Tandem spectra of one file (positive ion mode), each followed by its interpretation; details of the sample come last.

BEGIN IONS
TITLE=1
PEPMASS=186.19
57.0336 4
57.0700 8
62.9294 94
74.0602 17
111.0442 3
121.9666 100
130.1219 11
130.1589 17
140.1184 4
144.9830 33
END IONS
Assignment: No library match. No confident formula. RT = 226 s

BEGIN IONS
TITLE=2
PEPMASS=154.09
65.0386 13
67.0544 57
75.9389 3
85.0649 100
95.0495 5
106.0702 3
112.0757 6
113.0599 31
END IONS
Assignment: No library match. No confident formula. RT = 220 s

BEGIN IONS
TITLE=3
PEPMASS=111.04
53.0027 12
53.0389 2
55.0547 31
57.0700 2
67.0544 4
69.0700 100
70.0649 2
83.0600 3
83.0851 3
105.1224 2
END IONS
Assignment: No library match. No confident formula. RT = 223 s

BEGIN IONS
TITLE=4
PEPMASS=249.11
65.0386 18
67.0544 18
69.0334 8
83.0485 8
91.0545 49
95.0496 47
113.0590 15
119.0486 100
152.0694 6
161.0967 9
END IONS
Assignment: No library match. No confident formula. Fragments with one fitting formula: 95.0496 C6H7O+, 91.0545 C7H7+, 69.0334 C4H5O+, 67.0544 C5H7+, 65.0386 C5H5+. Possible markers: 91.0545 (benzyl or tropylium). RT = 220 s

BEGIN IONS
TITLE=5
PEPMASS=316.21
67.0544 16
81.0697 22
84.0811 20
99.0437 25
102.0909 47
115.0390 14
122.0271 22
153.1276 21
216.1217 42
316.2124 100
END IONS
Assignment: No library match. No confident formula. Fragments with one fitting formula: 115.0390 C5H7O3+, 99.0437 C5H7O2+, 84.0811 C5H10N+, 81.0697 C6H9+, 67.0544 C5H7+. Possible markers: 84.0811 (lysine or pipecolate immonium). RT = 229 s

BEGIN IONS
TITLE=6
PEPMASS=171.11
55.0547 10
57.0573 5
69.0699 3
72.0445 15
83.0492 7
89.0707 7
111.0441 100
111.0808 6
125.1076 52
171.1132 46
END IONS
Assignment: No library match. No confident formula. Fragments with one fitting formula: 89.0707 C3H9N2O+. RT = 226 s

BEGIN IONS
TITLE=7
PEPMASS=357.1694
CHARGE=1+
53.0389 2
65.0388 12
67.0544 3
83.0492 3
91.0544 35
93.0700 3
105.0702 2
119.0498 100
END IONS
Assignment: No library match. No confident formula. Fragments with one fitting formula: 91.0544 C7H7+, 65.0388 C5H5+. Possible markers: 91.0544 (benzyl or tropylium). RT = 230 s

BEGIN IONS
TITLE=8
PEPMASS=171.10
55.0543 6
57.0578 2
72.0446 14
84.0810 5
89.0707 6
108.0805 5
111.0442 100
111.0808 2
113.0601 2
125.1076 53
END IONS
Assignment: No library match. No confident formula. Fragments with one fitting formula: 125.1076 C7H13N2+, 111.0442 C6H7O2+, 108.0805 C7H10N+, 55.0543 C4H7+. RT = 225 s

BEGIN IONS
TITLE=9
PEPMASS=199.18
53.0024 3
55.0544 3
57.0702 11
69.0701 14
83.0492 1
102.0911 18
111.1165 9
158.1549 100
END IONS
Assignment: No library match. No confident formula. Fragments with one fitting formula: 111.1165 C8H15+, 102.0911 C5H12NO+, 69.0701 C5H9+, 57.0702 C4H9+. RT = 227 s

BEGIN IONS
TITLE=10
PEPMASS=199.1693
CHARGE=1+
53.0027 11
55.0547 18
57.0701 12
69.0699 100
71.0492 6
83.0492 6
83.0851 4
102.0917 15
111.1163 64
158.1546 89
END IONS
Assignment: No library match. No confident formula. Fragments with one fitting formula: 83.0492 C5H7O+, 71.0492 C4H7O+, 69.0699 C5H9+, 57.0701 C4H9+, 55.0547 C4H7+. RT = 224 s

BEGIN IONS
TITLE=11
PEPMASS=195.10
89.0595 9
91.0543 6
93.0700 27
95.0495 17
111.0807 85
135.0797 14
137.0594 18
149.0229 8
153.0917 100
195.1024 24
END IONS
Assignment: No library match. No confident formula. Fragments with one fitting formula: 111.0807 C7H11O+, 95.0495 C6H7O+, 93.0700 C7H9+, 91.0543 C7H7+, 89.0595 C4H9O2+. RT = 220 s

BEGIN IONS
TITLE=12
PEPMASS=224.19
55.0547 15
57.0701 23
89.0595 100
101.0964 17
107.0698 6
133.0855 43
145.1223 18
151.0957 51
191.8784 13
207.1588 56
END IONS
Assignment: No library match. No confident formula. RT = 221 s

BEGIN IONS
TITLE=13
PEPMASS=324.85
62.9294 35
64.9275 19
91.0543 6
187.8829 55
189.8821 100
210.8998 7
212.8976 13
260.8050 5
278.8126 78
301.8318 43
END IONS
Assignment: Reads as inorganic or metal-containing ion. (p = 0.80). RT = 224 s

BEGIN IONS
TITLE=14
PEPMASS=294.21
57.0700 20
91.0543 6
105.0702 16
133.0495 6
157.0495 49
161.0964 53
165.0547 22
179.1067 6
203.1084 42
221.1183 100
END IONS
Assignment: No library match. No confident formula. Fragments with one fitting formula: 91.0543 C7H7+, 57.0700 C4H9+. RT = 220 s

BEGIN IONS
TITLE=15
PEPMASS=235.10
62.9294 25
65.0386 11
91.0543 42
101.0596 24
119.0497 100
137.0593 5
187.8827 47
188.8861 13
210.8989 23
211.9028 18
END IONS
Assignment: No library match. No confident formula. Fragments with one fitting formula: 101.0596 C5H9O2+, 91.0543 C7H7+, 65.0386 C5H5+. Possible markers: 91.0543 (benzyl or tropylium). RT = 229 s

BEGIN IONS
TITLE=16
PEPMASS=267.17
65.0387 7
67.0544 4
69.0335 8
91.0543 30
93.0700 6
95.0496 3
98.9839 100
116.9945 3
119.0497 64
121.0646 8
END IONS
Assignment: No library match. No confident formula. Fragments with one fitting formula: 121.0646 C8H9O+, 93.0700 C7H9+, 91.0543 C7H7+, 69.0335 C4H5O+, 65.0387 C5H5+. Possible markers: 91.0543 (benzyl or tropylium). RT = 224 s

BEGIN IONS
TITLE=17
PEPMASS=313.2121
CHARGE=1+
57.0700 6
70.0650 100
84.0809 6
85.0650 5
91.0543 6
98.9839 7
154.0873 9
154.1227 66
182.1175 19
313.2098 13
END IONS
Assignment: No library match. No confident formula. Fragments with one fitting formula: 154.1227 C9H16NO+, 91.0543 C7H7+, 84.0809 C5H10N+, 70.0650 C4H8N+, 57.0700 C4H9+. Possible markers: 70.0650 (proline immonium). RT = 229 s

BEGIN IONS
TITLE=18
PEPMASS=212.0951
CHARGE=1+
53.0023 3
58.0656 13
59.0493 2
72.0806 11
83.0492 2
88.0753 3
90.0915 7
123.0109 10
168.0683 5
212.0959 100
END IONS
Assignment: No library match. No confident formula. Fragments with one fitting formula: 90.0915 C4H12NO+, 88.0753 C4H10NO+, 72.0806 C4H10N+, 59.0493 C3H7O+, 58.0656 C3H8N+. RT = 219 s

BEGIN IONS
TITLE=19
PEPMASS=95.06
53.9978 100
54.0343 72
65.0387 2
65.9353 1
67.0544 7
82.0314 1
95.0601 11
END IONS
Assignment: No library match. No confident formula. Fragments with one fitting formula: 67.0544 C5H7+, 54.0343 C3H4N+. RT = 225 s

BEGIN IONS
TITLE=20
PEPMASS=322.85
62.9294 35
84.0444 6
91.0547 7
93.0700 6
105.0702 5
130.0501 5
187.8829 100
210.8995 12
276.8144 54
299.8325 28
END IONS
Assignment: Reads as inorganic or metal-containing ion. (p = 0.80). RT = 226 s

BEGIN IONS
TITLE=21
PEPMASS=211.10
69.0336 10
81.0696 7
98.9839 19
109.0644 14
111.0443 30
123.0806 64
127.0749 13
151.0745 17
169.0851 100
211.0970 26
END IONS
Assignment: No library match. No confident formula. Fragments with one fitting formula: 81.0696 C6H9+. RT = 228 s

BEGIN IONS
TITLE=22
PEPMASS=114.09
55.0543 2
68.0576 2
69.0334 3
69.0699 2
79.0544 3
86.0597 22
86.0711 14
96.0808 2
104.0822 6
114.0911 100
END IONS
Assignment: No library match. No confident formula. Fragments with one fitting formula: 96.0808 C6H10N+, 86.0711 C3H8N3+, 86.0597 C4H8NO+, 69.0699 C5H9+, 69.0334 C4H5O+, 55.0543 C4H7+. RT = 226 s

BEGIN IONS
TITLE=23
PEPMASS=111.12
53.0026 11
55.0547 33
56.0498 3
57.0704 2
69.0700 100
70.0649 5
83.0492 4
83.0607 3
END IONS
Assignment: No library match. No confident formula. RT = 228 s

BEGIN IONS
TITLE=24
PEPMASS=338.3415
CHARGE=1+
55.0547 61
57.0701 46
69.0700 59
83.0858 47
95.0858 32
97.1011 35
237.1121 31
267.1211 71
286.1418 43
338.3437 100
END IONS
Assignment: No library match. No confident formula. Fragments with one fitting formula: 97.1011 C7H13+, 95.0858 C7H11+, 83.0858 C6H11+, 69.0700 C5H9+, 57.0701 C4H9+, 55.0547 C4H7+. RT = 221 s

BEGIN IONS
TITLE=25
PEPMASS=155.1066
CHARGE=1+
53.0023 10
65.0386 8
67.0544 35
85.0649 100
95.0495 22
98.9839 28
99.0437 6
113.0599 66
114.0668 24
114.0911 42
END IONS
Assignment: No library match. No confident formula. Fragments with one fitting formula: 114.0911 C6H12NO+, 113.0599 C6H9O2+, 99.0437 C5H7O2+, 95.0495 C6H7O+, 85.0649 C5H9O+, 67.0544 C5H7+, 65.0386 C5H5+. RT = 219 s

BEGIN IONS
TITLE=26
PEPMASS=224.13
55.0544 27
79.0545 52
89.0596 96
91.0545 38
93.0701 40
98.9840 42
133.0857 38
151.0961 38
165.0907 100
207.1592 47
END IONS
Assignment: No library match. No confident formula. Fragments with one fitting formula: 133.0857 C6H13O3+, 93.0701 C7H9+, 91.0545 C7H7+, 89.0596 C4H9O2+, 79.0545 C6H7+, 55.0544 C4H7+. Possible markers: 133.0857 (polyethylene glycol unit), 91.0545 (benzyl or tropylium), 89.0596 (polyethylene glycol unit). RT = 230 s

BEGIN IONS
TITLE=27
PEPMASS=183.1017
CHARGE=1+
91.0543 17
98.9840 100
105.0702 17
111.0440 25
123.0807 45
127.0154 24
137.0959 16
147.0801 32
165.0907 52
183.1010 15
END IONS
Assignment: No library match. No confident formula. Fragments with one fitting formula: 137.0959 C9H13O+, 123.0807 C8H11O+, 111.0440 C6H7O2+, 105.0702 C8H9+, 91.0543 C7H7+. Possible markers: 91.0543 (benzyl or tropylium). RT = 228 s

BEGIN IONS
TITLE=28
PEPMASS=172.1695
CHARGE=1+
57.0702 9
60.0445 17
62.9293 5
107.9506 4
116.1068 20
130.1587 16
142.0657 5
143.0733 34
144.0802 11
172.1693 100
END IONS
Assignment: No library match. No confident formula. Fragments with one fitting formula: 130.1587 C8H20N+, 116.1068 C6H14NO+, 60.0445 C2H6NO+, 57.0702 C4H9+. RT = 223 s

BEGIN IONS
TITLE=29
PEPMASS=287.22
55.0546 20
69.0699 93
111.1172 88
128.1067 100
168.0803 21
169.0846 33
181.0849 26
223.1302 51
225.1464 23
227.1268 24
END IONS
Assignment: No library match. No confident formula. Fragments with one fitting formula: 69.0699 C5H9+, 55.0546 C4H7+. RT = 230 s

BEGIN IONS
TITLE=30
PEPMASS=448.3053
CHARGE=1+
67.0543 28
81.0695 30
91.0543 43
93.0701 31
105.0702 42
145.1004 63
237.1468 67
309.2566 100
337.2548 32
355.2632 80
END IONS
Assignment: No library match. No confident formula. Fragments with one fitting formula: 105.0702 C8H9+, 93.0701 C7H9+, 91.0543 C7H7+, 81.0695 C6H9+, 67.0543 C5H7+. Possible markers: 91.0543 (benzyl or tropylium). RT = 227 s

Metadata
Source: Homo sapiens
MS platform: Q Exactive
Preparation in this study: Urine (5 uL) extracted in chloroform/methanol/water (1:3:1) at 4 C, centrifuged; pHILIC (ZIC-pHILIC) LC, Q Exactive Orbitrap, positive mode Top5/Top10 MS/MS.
Method: pHILIC, Q Exactive, positive mode MS/MS
Material: urine
Clinical group: resistant hypertension patients
Smoking: NonSmoker
Extract: chloroform/methanol/water (1:3:1)
Data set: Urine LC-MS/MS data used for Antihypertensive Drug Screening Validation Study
